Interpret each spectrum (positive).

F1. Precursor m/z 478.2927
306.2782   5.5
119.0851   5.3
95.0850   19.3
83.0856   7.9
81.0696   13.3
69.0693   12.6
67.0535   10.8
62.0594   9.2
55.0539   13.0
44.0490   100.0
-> Likely formula C23H44NO7P ([M+H]+, ion C23H45NO7P+). (p = 0.98). Observed at 621 s.
Fragment ions: 44.0490 C2H6N+; 55.0539 C4H7+; 62.0594 C2H8NO+; 67.0535 C5H7+; 69.0693 C5H9+; 81.0696 C6H9+; 83.0856 C6H11+; 95.0850 C7H11+; 119.0851 C9H11+; 306.2782 C20H36NO+

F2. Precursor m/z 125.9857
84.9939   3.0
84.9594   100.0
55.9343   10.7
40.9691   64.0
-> Likely inorganic or metal-containing ion. (p = 0.80). Observed at 633 s.

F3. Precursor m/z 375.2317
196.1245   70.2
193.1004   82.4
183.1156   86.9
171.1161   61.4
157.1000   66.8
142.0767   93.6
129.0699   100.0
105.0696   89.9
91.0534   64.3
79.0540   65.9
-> Tentative composition C26H31O2+. Another ion of the same compound would help confirm this. (p = 0.69). Observed at 647 s.
Fragment ions: 79.0540 C6H7+; 91.0534 C7H7+; 105.0696 C8H9+; 129.0699 C10H9+; 142.0767 C11H10+•; 157.1000 C12H13+; 171.1161 C13H15+; 183.1156 C14H15+; 193.1004 C15H13+; 196.1245 C15H16+•

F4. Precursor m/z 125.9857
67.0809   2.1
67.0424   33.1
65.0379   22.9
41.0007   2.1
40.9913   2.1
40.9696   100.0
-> Likely inorganic or metal-containing ion. A better scan would help confirm this. (p = 0.78). Observed at 620 s.

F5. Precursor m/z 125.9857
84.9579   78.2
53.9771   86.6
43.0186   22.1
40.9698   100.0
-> Likely inorganic or metal-containing ion. (p = 0.65). Observed at 655 s.

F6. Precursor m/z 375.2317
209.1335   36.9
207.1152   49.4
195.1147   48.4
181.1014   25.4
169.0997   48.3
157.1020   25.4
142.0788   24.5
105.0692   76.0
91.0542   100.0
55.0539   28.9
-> Tentative composition C26H31O2+. Another ion of the same compound would help confirm this. (p = 0.75). Observed at 649 s.
Fragment ions: 55.0539 C4H7+; 91.0542 C7H7+; 105.0692 C8H9+; 181.1014 C14H13+; 207.1152 C16H15+

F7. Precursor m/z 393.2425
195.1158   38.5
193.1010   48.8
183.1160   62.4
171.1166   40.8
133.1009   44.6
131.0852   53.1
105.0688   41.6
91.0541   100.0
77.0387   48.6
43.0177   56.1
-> Tentative composition C26H33O3+. A better scan would help confirm this. (p = 0.65). Observed at 644 s.
Fragment ions: 43.0177 C2H3O+; 77.0387 C6H5+; 91.0541 C7H7+; 105.0688 C8H9+; 131.0852 C10H11+; 133.1009 C10H13+; 171.1166 C13H15+; 183.1160 C14H15+; 193.1010 C15H13+; 195.1158 C15H15+

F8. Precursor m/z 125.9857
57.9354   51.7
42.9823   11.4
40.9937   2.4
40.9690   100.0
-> Likely inorganic or metal-containing ion. (p = 0.65). Observed at 638 s.

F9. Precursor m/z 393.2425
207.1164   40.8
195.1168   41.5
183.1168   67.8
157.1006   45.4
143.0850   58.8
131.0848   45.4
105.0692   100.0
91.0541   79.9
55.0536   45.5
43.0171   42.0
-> Tentative composition C26H33O3+. A better scan would help confirm this. (p = 0.72). Observed at 648 s.
Fragment ions: 43.0171 C2H3O+; 55.0536 C4H7+; 91.0541 C7H7+; 105.0692 C8H9+; 131.0848 C10H11+; 143.0850 C11H11+; 157.1006 C12H13+; 183.1168 C14H15+; 195.1168 C15H15+; 207.1164 C16H15+

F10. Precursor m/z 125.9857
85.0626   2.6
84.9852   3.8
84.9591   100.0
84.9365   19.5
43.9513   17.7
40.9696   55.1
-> Likely inorganic or metal-containing ion. (p = 0.80). Observed at 644 s.

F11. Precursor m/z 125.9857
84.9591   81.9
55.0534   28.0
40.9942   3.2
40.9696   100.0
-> Likely inorganic or metal-containing ion. (p = 0.65). Observed at 637 s.

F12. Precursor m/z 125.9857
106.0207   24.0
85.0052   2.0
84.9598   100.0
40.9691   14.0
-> Likely inorganic or metal-containing ion. (p = 0.65). Observed at 632 s.

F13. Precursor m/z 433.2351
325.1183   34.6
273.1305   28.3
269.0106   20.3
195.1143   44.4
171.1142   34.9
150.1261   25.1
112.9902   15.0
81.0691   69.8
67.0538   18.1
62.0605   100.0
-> By mass alone: 81.0691 C6H9+, 67.0538 C5H7+, 62.0605 C2H8NO+. Observed at 651 s.

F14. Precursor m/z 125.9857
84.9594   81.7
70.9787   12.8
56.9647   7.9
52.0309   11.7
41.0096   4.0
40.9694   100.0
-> Likely inorganic or metal-containing ion. (p = 0.80). Observed at 620 s.

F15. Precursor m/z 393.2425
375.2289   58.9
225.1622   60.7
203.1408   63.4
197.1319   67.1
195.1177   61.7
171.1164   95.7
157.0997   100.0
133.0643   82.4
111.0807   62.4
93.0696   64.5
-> Tentative composition C26H33O3+. A better scan would help confirm this. (p = 0.79). Observed at 653 s.
Fragment ions: 93.0696 C7H9+; 111.0807 C7H11O+; 133.0643 C9H9O+; 171.1164 C13H15+; 197.1319 C15H17+; 225.1622 C17H21+; 375.2289 C26H31O2+ (loss of H2O)

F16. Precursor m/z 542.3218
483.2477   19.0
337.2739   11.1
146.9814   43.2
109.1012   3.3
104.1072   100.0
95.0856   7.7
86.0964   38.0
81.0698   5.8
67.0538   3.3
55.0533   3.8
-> Likely formula C26H50NO7P ([M+Na]+, ion C26H50NNaO7P+). (p = 0.95). Observed at 626 s.
Fragment ions: 81.0698 C6H9+; 86.0964 C5H12N+; 95.0856 C7H11+; 104.1072 C5H14NO+; 146.9814 C2H5NaO4P+; 337.2739 C21H37O3+; 483.2477 C23H41NaO7P+ (loss of C3H9N)

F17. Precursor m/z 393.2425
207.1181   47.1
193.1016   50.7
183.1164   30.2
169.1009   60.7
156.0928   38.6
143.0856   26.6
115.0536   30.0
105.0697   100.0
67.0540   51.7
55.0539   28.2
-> Tentative composition C26H33O3+. A better scan would help confirm this. (p = 0.79). Observed at 652 s.
Fragment ions: 55.0539 C4H7+; 67.0540 C5H7+; 105.0697 C8H9+; 115.0536 C9H7+; 143.0856 C11H11+; 156.0928 C12H12+•; 169.1009 C13H13+; 183.1164 C14H15+; 193.1016 C15H13+

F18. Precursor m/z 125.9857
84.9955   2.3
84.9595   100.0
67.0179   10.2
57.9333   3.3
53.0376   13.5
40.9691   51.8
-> Likely inorganic or metal-containing ion. A better scan would help confirm this. (p = 0.74). Observed at 642 s.

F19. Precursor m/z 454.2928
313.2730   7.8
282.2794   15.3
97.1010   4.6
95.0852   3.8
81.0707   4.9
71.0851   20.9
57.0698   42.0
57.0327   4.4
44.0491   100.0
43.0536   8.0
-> A weak lead: LPE 16:0, C21H44NO7P, [M+H]+. (p = 0.61). Observed at 638 s.
Fragment ions: 43.0536 C3H7+; 44.0491 C2H6N+; 57.0327 C3H5O+; 57.0698 C4H9+; 71.0851 C5H11+; 97.1010 C7H13+; 282.2794 C18H36NO+; 313.2730 C19H37O3+

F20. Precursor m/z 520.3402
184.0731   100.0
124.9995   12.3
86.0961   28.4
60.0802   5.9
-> Likely formula C26H51NO7P ([M]+, ion C26H51NO7P+). (p = 0.82). Observed at 618 s.
Fragment ions: 60.0802 C3H10N+; 86.0961 C5H12N+; 124.9995 C2H6O4P+; 184.0731 C5H15NO4P+

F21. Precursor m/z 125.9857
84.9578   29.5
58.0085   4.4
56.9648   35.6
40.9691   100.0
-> Likely inorganic or metal-containing ion. (p = 0.80). Observed at 636 s.

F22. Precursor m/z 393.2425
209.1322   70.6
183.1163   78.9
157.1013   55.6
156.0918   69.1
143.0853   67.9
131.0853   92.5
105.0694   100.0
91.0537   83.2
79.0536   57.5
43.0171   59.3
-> Tentative composition C26H33O3+. A better scan would help confirm this. (p = 0.67). Observed at 647 s.
Fragment ions: 43.0171 C2H3O+; 79.0536 C6H7+; 91.0537 C7H7+; 105.0694 C8H9+; 131.0853 C10H11+; 143.0853 C11H11+; 157.1013 C12H13+; 183.1163 C14H15+; 209.1322 C16H17+

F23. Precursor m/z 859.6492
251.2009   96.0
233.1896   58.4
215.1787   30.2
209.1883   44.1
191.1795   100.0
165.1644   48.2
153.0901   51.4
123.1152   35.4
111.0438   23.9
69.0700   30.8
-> By mass alone: 69.0700 C5H9+. Observed at 646 s.

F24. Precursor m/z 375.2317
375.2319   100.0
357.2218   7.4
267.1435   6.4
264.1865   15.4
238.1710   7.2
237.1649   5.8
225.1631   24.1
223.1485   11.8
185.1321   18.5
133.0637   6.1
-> Tentative composition C26H31O2+. (p = 0.55). Observed at 649 s.
Structure candidates for C26H30O2 [M+H]+, most likely first: CC1(C)CCC(C)(C)c2cc3c(cc21)CCC=C3Cc1ccc(C(=O)O)cc1 (0.09); C=C(C)C1CCC(c2cccc(C)c2)C1(C)C=CC(=O)OCc1ccccc1 (0.06); CC1(C)CCC(C)(C)c2cc3c(cc21)CCC=C3Cc1ccccc1C(=O)O (0.05); something else (0.80)
Fragment ions: 133.0637 C9H9O+; 185.1321 C14H17+; 223.1485 C17H19+; 225.1631 C17H21+; 238.1710 C18H22+•; 264.1865 C20H24+•; 357.2218 C26H29O+ (loss of H2O); 375.2319 C26H31O2+ precursor

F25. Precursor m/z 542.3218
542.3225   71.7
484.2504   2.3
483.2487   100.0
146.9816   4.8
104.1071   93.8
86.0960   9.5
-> Likely formula C26H50NO7P ([M+Na]+, ion C26H50NNaO7P+). (p = 0.96). Observed at 626 s.
Fragment ions: 86.0960 C5H12N+; 104.1071 C5H14NO+; 146.9816 C2H5NaO4P+; 483.2487 C23H41NaO7P+ (loss of C3H9N); 542.3225 C26H50NNaO7P+ precursor

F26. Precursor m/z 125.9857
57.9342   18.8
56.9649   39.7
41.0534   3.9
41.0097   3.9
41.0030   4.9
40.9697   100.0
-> Likely inorganic or metal-containing ion. (p = 0.80). Observed at 632 s.

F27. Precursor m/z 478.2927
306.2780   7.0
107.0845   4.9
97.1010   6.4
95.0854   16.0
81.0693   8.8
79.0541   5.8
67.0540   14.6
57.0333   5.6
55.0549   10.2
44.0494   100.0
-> Likely formula C23H44NO7P ([M+H]+, ion C23H45NO7P+). (p = 0.97). Observed at 624 s.
Fragment ions: 44.0494 C2H6N+; 55.0549 C4H7+; 57.0333 C3H5O+; 67.0540 C5H7+; 79.0541 C6H7+; 81.0693 C6H9+; 95.0854 C7H11+; 97.1010 C7H13+; 107.0845 C8H11+; 306.2780 C20H36NO+

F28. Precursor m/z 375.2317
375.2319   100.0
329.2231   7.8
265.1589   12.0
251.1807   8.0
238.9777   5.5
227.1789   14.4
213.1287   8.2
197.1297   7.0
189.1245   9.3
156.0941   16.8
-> Tentative composition C26H31O2+. Another ion of the same compound would help confirm this. Observed at 654 s.

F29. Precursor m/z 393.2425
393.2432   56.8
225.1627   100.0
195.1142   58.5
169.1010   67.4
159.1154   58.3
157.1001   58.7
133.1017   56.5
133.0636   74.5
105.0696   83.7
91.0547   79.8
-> Tentative composition C26H33O3+. (p = 0.80). Observed at 652 s.
Fragment ions: 91.0547 C7H7+; 105.0696 C8H9+; 133.0636 C9H9O+; 133.1017 C10H13+; 157.1001 C12H13+; 159.1154 C12H15+; 169.1010 C13H13+; 225.1627 C17H21+; 393.2432 C26H33O3+ precursor

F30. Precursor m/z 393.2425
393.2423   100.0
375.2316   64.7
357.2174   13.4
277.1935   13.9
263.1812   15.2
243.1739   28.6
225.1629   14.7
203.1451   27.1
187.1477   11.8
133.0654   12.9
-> Tentative composition C26H33O3+. (p = 0.80). Observed at 653 s.
Fragment ions: 133.0654 C9H9O+; 187.1477 C14H19+; 225.1629 C17H21+; 243.1739 C17H23O+; 277.1935 C21H25+; 375.2316 C26H31O2+ (loss of H2O); 393.2423 C26H33O3+ precursor

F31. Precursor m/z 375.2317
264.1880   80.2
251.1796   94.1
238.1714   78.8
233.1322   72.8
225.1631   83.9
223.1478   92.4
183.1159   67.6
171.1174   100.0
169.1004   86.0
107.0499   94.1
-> Tentative composition C26H31O2+. Another ion of the same compound would help confirm this. (p = 0.73). Observed at 648 s.
Fragment ions: 169.1004 C13H13+; 171.1174 C13H15+; 183.1159 C14H15+; 223.1478 C17H19+; 225.1631 C17H21+; 233.1322 C18H17+; 238.1714 C18H22+•; 251.1796 C19H23+; 264.1880 C20H24+•

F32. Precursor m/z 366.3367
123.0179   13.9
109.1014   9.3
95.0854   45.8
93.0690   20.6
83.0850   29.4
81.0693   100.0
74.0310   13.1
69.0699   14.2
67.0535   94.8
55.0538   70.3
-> Likely formula C23H44NO2 ([M]+, ion C23H44NO2+). (p = 0.72). Observed at 642 s.
Fragment ions: 55.0538 C4H7+; 67.0535 C5H7+; 69.0699 C5H9+; 81.0693 C6H9+; 83.0850 C6H11+; 93.0690 C7H9+; 95.0854 C7H11+; 109.1014 C8H13+

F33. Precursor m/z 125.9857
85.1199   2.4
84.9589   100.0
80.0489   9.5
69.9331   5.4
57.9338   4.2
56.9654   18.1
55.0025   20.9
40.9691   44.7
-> Likely inorganic or metal-containing ion. (p = 0.80). Observed at 655 s.

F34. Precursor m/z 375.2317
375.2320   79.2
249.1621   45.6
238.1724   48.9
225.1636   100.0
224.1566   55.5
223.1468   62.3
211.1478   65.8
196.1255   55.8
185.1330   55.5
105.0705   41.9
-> Tentative composition C26H31O2+. Another ion of the same compound would help confirm this. (p = 0.70). Observed at 647 s.
Fragment ions: 105.0705 C8H9+; 185.1330 C14H17+; 211.1478 C16H19+; 223.1468 C17H19+; 224.1566 C17H20+•; 225.1636 C17H21+; 238.1724 C18H22+•; 249.1621 C19H21+; 375.2320 C26H31O2+ precursor

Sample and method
Source: Aspergillus section Flavi
Instrument: Agilent Quadrupole Time-of-Flight LC/MS
Preparation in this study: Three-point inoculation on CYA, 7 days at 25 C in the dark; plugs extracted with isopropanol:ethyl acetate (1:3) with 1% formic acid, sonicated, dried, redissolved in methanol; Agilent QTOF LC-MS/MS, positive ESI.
This injection: medium: Czapek yeast agar (CYA); time: 7 days; extract: isopropanol:ethyl acetate (1:3) with 1% formic acid; material: agar culture plugs
Dataset: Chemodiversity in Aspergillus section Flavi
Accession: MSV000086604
